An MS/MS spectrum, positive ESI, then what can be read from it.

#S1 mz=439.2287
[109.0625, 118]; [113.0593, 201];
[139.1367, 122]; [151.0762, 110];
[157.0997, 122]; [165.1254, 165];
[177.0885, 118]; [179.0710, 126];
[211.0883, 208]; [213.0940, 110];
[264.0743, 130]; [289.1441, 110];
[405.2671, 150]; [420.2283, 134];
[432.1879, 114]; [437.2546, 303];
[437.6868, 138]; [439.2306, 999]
Tentative composition C21H36NaO8+. Another ion of the same compound would help confirm this. Eluted at 4.6 min.

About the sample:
Instrument: maXis
Study design: Healthy volunteers wore silver-threaded (X-Static) and non-silver T-shirts in alternating phases over about 11 weeks. Skin swabs from armpits, chest and back, plus shirt swabs, were profiled by LC-MS/MS to see how silver clothing changes skin chemistry and microbiome.
Run type: blank
Method: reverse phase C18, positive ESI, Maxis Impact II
Dataset: Lululemon clothes study
Repository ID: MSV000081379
